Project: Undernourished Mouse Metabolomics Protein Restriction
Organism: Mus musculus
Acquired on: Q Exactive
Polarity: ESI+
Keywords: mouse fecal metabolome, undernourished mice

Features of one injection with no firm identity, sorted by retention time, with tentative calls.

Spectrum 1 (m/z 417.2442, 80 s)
Masse 60.056 Int. 10, Masse 70.065 Int. 100 = C4H8N+, Masse 71.049 Int. 5 = C4H7O+, Masse 72.081 Int. 12 = C4H10N+, Masse 74.060 Int. 3, Masse 84.044 Int. 10 = C4H6NO+, Masse 84.081 Int. 12 = C5H10N+, Masse 86.096 Int. 13 = C5H12N+, Masse 88.075 Int. 3, Masse 98.060 Int. 3, Masse 102.055 Int. 5 = C4H8NO2+, Masse 110.071 Int. 8 = C5H8N3+, Masse 112.087 Int. 23 = C5H10N3+, Masse 115.086 Int. 3, Masse 116.071 Int. 7 = C5H10NO2+, Masse 120.080 Int. 3, Masse 129.102 Int. 7 = C6H13N2O+, Masse 132.102 Int. 3, Masse 137.046 Int. 62 = C5H5N4O+, Masse 138.050 Int. 18, Masse 140.081 Int. 5 = C6H10N3O+, Masse 157.108 Int. 5 = C6H13N4O+, Masse 175.118 Int. 4, Masse 187.107 Int. 3, Masse 197.127 Int. 3, Masse 199.107 Int. 4 = C9H15N2O3+, Masse 203.102 Int. 2, Masse 226.118 Int. 2, Masse 227.102 Int. 2, Masse 231.097 Int. 2, Masse 241.129 Int. 12 = C10H17N4O3+, Masse 286.150 Int. 3, Masse 287.134 Int. 7 = C11H19N4O5+, Masse 304.160 Int. 12 = C11H22N5O5+, Masse 400.217 Int. 3, Masse 417.244 Int. 88 = C17H33N6O6+ (precursor)
-> [M+H]+ of C17H32N6O6; a weak lead is Arg-Glu-Ile, CCC(C)C(NC(=O)C(CCC(=O)O)NC(=O)C(N)CCCN=C(N)N)C(=O)O or something close to it. Class: Polypeptides. Confidence 0.52.
Candidates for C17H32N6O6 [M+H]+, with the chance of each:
- Arg-Glu-Ile, CCC(C)C(NC(=O)C(CCC(=O)O)NC(=O)C(N)CCCN=C(N)N)C(=O)O 0.17
- Arg-Glu-Leu, CC(C)CC(NC(=O)C(CCC(=O)O)NC(=O)C(N)CCCN=C(N)N)C(=O)O 0.11
- not listed 0.72

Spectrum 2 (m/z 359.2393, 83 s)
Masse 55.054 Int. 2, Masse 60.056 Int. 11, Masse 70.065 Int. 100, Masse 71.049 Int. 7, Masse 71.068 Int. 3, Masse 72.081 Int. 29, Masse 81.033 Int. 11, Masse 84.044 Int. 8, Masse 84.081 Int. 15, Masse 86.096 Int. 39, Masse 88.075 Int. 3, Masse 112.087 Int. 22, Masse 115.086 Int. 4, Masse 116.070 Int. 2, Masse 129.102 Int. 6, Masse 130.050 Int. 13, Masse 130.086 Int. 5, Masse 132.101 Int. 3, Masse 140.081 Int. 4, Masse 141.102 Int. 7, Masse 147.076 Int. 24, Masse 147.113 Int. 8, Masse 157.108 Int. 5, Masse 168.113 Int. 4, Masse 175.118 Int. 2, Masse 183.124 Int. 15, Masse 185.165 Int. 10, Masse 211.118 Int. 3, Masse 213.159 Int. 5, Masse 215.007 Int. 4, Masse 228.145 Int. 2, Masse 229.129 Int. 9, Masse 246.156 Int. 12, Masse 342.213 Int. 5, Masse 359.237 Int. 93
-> Small ions: 147.113 C6H15N2O2+, 147.076 C5H11N2O3+, 141.102 C7H13N2O+, 130.086 C6H12NO2+, 130.050 C5H8NO3+, 129.102 C6H13N2O+, 112.087 C5H10N3+, 86.096 C5H12N+, 84.081 C5H10N+, 84.044 C4H6NO+, 81.033 C5H5O+, 72.081 C4H10N+, 71.049 C4H7O+, 70.065 C4H8N+. Formula candidates: C15H31N6O4+ 0.50. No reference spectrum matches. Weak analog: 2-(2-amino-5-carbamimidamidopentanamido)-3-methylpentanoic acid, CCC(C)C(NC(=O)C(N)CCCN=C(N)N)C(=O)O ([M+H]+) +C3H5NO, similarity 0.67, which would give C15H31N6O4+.

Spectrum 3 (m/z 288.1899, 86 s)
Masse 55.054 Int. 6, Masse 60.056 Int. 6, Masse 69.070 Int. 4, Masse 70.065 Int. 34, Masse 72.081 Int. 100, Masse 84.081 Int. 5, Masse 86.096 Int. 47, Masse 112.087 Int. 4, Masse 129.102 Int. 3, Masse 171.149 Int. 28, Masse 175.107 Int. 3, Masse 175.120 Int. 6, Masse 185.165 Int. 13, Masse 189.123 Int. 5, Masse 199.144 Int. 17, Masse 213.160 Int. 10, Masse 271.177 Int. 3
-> Small ions: 171.149 C9H19N2O+, 86.096 C5H12N+, 72.081 C4H10N+, 70.065 C4H8N+, 55.054 C4H7+. No formula scored well. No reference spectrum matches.

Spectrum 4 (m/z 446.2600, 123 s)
Masse 56.050 Int. 3, Masse 70.065 Int. 10 = C4H8N+, Masse 72.081 Int. 9 = C4H10N+, Masse 74.060 Int. 3, Masse 84.044 Int. 11 = C4H6NO+, Masse 84.081 Int. 100 = C5H10N+, Masse 86.096 Int. 22 = C5H12N+, Masse 96.044 Int. 2, Masse 101.107 Int. 5 = C5H13N2+, Masse 102.055 Int. 9 = C4H8NO2+, Masse 124.039 Int. 2, Masse 129.102 Int. 57 = C6H13N2O+, Masse 130.086 Int. 3, Masse 132.102 Int. 2, Masse 133.061 Int. 5 = C4H9N2O3+, Masse 141.065 Int. 4, Masse 143.117 Int. 2, Masse 147.113 Int. 2, Masse 159.076 Int. 3, Masse 173.128 Int. 2, Masse 187.072 Int. 3, Masse 234.107 Int. 5, Masse 240.133 Int. 4 = C11H18N3O3+, Masse 260.196 Int. 6 = C12H26N3O3+, Masse 315.164 Int. 2, Masse 446.259 Int. 49 = C19H36N5O7+ (precursor)
-> Ion C19H36N5O7+, likely [M+H]+ of C19H35N5O7; structure open. Confidence 0.87.

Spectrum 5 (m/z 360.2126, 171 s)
Masse 55.054 Int. 5 = C4H7+, Masse 56.050 Int. 3, Masse 69.070 Int. 5 = C5H9+, Masse 70.065 Int. 5 = C4H8N+, Masse 72.081 Int. 59 = C4H10N+, Masse 84.044 Int. 4 = C4H6NO+, Masse 84.081 Int. 66 = C5H10N+, Masse 85.084 Int. 9, Masse 86.096 Int. 100 = C5H12N+, Masse 101.107 Int. 3, Masse 102.055 Int. 2, Masse 129.102 Int. 45 = C6H13N2O+, Masse 130.050 Int. 3, Masse 130.106 Int. 7, Masse 148.060 Int. 12 = C5H10NO4+, Masse 183.148 Int. 4, Masse 185.165 Int. 40 = C10H21N2O+, Masse 213.159 Int. 34 = C11H21N2O2+, Masse 228.171 Int. 3, Masse 247.128 Int. 7 = C10H19N2O5+, Masse 261.143 Int. 3
-> [M+H]+ of C16H29N3O6; a weak lead is Leu-Val-Glu, CC(C)CC(N)C(=O)NC(C(=O)NC(CCC(=O)O)C(=O)O)C(C)C or something close to it. Class: Polypeptides. Confidence 0.51.
Candidates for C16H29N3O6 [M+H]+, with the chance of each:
- Val-Ile-Glu, CCC(C)C(NC(=O)C(N)C(C)C)C(=O)NC(CCC(=O)O)C(=O)O 0.06
- Leu-Val-Glu, CC(C)CC(N)C(=O)NC(C(=O)NC(CCC(=O)O)C(=O)O)C(C)C 0.04
- Ile-Val-Glu, CCC(C)C(N)C(=O)NC(C(=O)NC(CCC(=O)O)C(=O)O)C(C)C 0.04
- not listed 0.86

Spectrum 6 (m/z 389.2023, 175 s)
Masse 56.050 Int. 7 = C3H6N+, Masse 69.070 Int. 3, Masse 70.065 Int. 21 = C4H8N+, Masse 72.081 Int. 26 = C4H10N+, Masse 83.060 Int. 34 = C4H7N2+, Masse 84.044 Int. 84 = C4H6NO+, Masse 84.081 Int. 14 = C5H10N+, Masse 86.096 Int. 100 = C5H12N+, Masse 101.071 Int. 10 = C4H9N2O+, Masse 102.055 Int. 19 = C4H8NO2+, Masse 110.071 Int. 6 = C5H8N3+, Masse 128.082 Int. 3, Masse 129.066 Int. 15 = C5H9N2O2+, Masse 129.102 Int. 8 = C6H13N2O+, Masse 130.050 Int. 3, Masse 132.102 Int. 37 = C6H14NO2+, Masse 141.066 Int. 4 = C6H9N2O2+, Masse 159.077 Int. 4 = C6H11N2O3+, Masse 167.081 Int. 9 = C8H11N2O2+, Masse 187.072 Int. 5 = C7H11N2O4+, Masse 189.124 Int. 3, Masse 195.076 Int. 8 = C9H11N2O3+, Masse 197.128 Int. 7 = C10H17N2O2+, Masse 203.139 Int. 7 = C9H19N2O3+, Masse 212.103 Int. 18 = C9H14N3O3+, Masse 213.087 Int. 5 = C9H13N2O4+, Masse 215.139 Int. 3, Masse 230.114 Int. 4 = C9H16N3O4+, Masse 240.098 Int. 16 = C10H14N3O4+, Masse 241.082 Int. 8 = C10H13N2O5+, Masse 243.133 Int. 7 = C11H19N2O4+, Masse 258.108 Int. 9 = C10H16N3O5+, Masse 300.155 Int. 3, Masse 354.168 Int. 5, Masse 371.191 Int. 27 = C16H27N4O6+, Masse 389.203 Int. 4 = C16H29N4O7+ (precursor)
-> [M+H]+ of C16H28N4O7; a weak lead is Gln-Glu-Leu, CC(C)CC(NC(=O)C(CCC(=O)O)NC(=O)C(N)CCC(N)=O)C(=O)O or something close to it. Class: Carboxylic acids and derivatives. Confidence 0.50.
Candidates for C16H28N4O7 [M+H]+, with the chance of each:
- Gln-Glu-Leu, CC(C)CC(NC(=O)C(CCC(=O)O)NC(=O)C(N)CCC(N)=O)C(=O)O 0.34
- Gln-Glu-Ile, CCC(C)C(NC(=O)C(CCC(=O)O)NC(=O)C(N)CCC(N)=O)C(=O)O 0.09
- Glu-Gln-Leu, CC(C)CC(NC(=O)C(CCC(N)=O)NC(=O)C(N)CCC(=O)O)C(=O)O 0.08
- not listed 0.49

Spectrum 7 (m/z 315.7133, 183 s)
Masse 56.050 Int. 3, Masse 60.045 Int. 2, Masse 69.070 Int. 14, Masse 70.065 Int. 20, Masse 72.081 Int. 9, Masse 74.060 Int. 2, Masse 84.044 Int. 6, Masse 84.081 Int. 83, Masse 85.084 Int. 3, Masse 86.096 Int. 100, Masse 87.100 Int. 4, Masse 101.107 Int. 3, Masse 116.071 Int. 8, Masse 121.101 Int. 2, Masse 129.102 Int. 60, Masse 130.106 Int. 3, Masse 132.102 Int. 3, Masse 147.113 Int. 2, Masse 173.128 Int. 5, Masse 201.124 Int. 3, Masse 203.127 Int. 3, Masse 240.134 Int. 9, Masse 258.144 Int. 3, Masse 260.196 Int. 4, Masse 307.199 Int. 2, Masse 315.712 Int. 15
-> Small ions: 86.096 C5H12N+, 84.081 C5H10N+, 84.044 C4H6NO+, 72.081 C4H10N+, 70.065 C4H8N+, 69.070 C5H9+. No formula scored well. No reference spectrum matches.

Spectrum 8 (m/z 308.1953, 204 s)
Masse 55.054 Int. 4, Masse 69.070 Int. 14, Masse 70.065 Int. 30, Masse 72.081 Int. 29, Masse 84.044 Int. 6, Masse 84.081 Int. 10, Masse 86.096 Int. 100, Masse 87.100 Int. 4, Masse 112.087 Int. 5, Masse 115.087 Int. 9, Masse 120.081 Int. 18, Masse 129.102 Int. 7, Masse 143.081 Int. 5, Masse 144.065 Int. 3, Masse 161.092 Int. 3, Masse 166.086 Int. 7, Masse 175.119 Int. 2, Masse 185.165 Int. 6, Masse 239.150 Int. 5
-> Small ions: 129.102 C6H13N2O+, 120.081 C8H10N+, 115.087 C5H11N2O+, 86.096 C5H12N+, 84.081 C5H10N+, 84.044 C4H6NO+, 72.081 C4H10N+, 70.065 C4H8N+, 69.070 C5H9+. No formula scored well. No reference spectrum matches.

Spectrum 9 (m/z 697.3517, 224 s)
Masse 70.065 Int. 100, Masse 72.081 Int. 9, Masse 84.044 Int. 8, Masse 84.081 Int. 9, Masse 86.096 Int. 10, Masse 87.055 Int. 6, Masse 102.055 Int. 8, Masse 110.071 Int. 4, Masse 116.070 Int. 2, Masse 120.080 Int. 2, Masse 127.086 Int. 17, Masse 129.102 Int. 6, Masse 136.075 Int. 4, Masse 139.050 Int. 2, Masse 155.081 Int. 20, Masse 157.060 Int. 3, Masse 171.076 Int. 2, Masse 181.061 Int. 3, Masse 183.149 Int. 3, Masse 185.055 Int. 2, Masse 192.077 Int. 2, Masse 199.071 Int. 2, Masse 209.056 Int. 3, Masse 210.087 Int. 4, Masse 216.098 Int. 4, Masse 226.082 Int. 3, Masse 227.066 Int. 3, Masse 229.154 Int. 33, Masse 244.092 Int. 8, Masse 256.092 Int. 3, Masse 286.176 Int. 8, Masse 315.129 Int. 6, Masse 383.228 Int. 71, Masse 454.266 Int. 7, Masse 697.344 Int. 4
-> Small ions: 155.081 C7H11N2O2+, 129.102 C6H13N2O+, 127.086 C6H11N2O+, 102.055 C4H8NO2+, 87.055 C3H7N2O+, 86.096 C5H12N+, 84.081 C5H10N+, 84.044 C4H6NO+, 72.081 C4H10N+, 70.065 C4H8N+. No formula scored well. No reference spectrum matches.

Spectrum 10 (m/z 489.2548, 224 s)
Masse 55.054 Int. 3, Masse 56.050 Int. 3, Masse 69.070 Int. 6 = C5H9+, Masse 70.065 Int. 22 = C4H8N+, Masse 72.081 Int. 25 = C4H10N+, Masse 84.044 Int. 22 = C4H6NO+, Masse 84.081 Int. 12 = C5H10N+, Masse 86.096 Int. 100 = C5H12N+, Masse 87.099 Int. 2, Masse 88.039 Int. 3, Masse 102.055 Int. 16 = C4H8NO2+, Masse 110.071 Int. 2, Masse 120.081 Int. 4 = C8H10N+, Masse 129.066 Int. 3, Masse 129.102 Int. 8 = C6H13N2O+, Masse 132.102 Int. 7 = C6H14NO2+, Masse 159.092 Int. 3, Masse 197.128 Int. 3, Masse 201.123 Int. 5 = C9H17N2O3+, Masse 213.123 Int. 2, Masse 215.139 Int. 8 = C10H19N2O3+, Masse 229.118 Int. 6 = C10H17N2O4+, Masse 231.097 Int. 3, Masse 231.170 Int. 7 = C11H23N2O3+, Masse 243.133 Int. 14 = C11H19N2O4+, Masse 245.186 Int. 3, Masse 247.130 Int. 5, Masse 259.092 Int. 6 = C10H15N2O6+, Masse 261.144 Int. 4 = C11H21N2O5+, Masse 358.159 Int. 6 = C15H24N3O7+, Masse 376.172 Int. 2, Masse 489.254 Int. 3 = C21H37N4O9+ (precursor)
-> Ion C21H37N4O9+, likely [M+H]+ of C21H36N4O9; structure open. Confidence 0.89.

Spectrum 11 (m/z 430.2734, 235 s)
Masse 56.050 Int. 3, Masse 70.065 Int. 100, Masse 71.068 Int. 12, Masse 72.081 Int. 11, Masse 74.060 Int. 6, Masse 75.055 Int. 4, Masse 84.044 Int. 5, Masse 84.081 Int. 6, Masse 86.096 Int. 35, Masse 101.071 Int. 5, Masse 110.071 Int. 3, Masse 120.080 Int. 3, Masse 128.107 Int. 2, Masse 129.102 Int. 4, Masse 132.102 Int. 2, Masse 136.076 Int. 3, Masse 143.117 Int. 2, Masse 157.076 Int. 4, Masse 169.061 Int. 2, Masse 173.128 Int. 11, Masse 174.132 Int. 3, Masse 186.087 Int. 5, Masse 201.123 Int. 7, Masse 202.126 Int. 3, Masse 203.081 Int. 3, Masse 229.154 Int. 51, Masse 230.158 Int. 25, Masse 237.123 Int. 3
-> Ion C20H37N4O6+, likely [M+H]+ of C20H36N4O6; structure open. What was isolated is the M+1 isotope of that ion. Confidence 0.84.

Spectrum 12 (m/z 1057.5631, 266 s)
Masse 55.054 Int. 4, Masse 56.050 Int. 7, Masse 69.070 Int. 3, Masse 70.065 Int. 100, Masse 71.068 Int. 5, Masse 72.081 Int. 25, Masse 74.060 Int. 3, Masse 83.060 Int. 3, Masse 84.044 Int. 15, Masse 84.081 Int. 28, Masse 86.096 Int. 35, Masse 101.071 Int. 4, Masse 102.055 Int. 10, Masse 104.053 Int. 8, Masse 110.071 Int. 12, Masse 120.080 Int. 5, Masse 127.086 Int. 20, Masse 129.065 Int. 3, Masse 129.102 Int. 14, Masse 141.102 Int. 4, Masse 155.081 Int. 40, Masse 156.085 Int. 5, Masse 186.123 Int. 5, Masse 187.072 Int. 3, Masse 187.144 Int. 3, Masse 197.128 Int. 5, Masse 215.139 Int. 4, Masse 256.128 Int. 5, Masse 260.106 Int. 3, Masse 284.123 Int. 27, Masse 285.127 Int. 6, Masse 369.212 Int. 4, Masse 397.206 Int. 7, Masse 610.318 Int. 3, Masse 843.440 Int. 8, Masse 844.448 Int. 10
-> Small ions: 155.081 C7H11N2O2+, 129.102 C6H13N2O+, 127.086 C6H11N2O+, 110.071 C5H8N3+, 102.055 C4H8NO2+, 86.096 C5H12N+, 84.081 C5H10N+, 84.044 C4H6NO+, 72.081 C4H10N+, 70.065 C4H8N+, 56.050 C3H6N+. No formula scored well. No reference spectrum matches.

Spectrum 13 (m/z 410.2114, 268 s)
Masse 56.050 Int. 27 = C3H6N+, Masse 61.011 Int. 26 = C2H5S+, Masse 70.065 Int. 7 = C4H8N+, Masse 81.070 Int. 2, Masse 86.096 Int. 15 = C5H12N+, Masse 91.054 Int. 4, Masse 95.086 Int. 2, Masse 104.053 Int. 44 = C4H10NS+, Masse 105.070 Int. 11 = C8H9+, Masse 110.071 Int. 2, Masse 120.081 Int. 100 = C8H10N+, Masse 130.065 Int. 13 = C9H8N+, Masse 132.081 Int. 13 = C9H10N+, Masse 132.102 Int. 3, Masse 158.096 Int. 7 = C11H12N+, Masse 172.115 Int. 5 = C9H18NS+, Masse 203.118 Int. 2, Masse 206.100 Int. 21 = C12H16NS+, Masse 217.136 Int. 9 = C10H21N2OS+, Masse 245.132 Int. 6, Masse 251.121 Int. 65 = C13H19N2OS+, Masse 279.116 Int. 26 = C14H19N2O2S+, Masse 279.169 Int. 17 = C15H23N2O3+, Masse 410.209 Int. 4 = C20H32N3O4S+ (precursor)
-> Ion C20H32N3O4S+, likely [M+H]+ of C20H31N3O4S; structure open. Confidence 1.00.
Candidates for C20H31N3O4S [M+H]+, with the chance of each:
- Met-Phe-Leu, CSCCC(N)C(=O)NC(Cc1ccccc1)C(=O)NC(CC(C)C)C(=O)O 0.30
- Met-Phe-Ile, CCC(C)C(NC(=O)C(Cc1ccccc1)NC(=O)C(N)CCSC)C(=O)O 0.06
- not listed 0.64

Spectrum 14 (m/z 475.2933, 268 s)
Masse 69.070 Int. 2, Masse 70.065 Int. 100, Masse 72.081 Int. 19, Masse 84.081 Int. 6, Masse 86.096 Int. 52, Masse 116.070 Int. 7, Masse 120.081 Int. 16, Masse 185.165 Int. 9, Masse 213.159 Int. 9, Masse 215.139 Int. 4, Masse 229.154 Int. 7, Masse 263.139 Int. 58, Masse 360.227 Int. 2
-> Small ions: 120.081 C8H10N+, 116.070 C5H10NO2+, 86.096 C5H12N+, 84.081 C5H10N+, 72.081 C4H10N+, 70.065 C4H8N+. No formula scored well. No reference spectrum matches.

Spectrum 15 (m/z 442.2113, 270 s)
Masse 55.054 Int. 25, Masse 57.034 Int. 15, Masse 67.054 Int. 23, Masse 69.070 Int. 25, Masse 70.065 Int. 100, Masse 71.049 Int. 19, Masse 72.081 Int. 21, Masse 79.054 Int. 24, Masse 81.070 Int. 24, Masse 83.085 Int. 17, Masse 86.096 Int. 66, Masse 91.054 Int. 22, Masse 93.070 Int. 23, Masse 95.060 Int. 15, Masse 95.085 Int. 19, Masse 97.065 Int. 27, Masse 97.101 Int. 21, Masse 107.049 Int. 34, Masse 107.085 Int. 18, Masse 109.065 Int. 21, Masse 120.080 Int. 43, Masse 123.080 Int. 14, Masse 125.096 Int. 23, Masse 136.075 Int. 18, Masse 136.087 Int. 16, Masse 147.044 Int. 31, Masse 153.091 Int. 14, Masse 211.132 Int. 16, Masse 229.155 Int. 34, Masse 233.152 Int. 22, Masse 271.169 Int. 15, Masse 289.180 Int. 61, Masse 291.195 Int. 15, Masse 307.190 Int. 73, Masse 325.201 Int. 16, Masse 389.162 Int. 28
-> Small ions: 153.091 C9H13O2+, 136.087 C7H10N3+, 136.075 C8H10NO+, 125.096 C8H13O+, 123.080 C8H11O+, 120.080 C8H10N+, 109.065 C7H9O+, 107.085 C8H11+, 107.049 C7H7O+, 97.101 C7H13+, 97.065 C6H9O+, 95.085 C7H11+, 95.060 C5H7N2+, 93.070 C7H9+, 91.054 C7H7+, 86.096 C5H12N+, 83.085 C6H11+, 81.070 C6H9+, 79.054 C6H7+, 72.081 C4H10N+, 71.049 C4H7O+, 70.065 C4H8N+, 69.070 C5H9+, 67.054 C5H7+, 57.034 C3H5O+, 55.054 C4H7+. Formula candidates: C19H32N5O5S+ 0.10. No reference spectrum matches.

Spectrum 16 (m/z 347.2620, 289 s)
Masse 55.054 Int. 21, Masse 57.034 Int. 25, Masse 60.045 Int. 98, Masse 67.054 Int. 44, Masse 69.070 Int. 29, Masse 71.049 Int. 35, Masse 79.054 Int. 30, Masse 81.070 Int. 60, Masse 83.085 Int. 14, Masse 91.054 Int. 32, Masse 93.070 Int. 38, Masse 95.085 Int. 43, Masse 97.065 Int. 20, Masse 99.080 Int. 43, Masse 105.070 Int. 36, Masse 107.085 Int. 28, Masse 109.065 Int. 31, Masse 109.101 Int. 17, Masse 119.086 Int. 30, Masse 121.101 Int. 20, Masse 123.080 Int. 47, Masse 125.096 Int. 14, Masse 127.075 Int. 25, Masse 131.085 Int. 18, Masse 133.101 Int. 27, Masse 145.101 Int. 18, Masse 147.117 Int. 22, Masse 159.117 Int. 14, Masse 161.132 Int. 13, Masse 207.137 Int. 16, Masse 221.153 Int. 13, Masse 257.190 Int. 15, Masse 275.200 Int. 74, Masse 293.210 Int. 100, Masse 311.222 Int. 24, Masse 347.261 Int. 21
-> Ion C18H36NO5+, likely [M+H]+ of C18H35NO5; structure open. What was isolated is the M+1 isotope of that ion. Confidence 0.71.
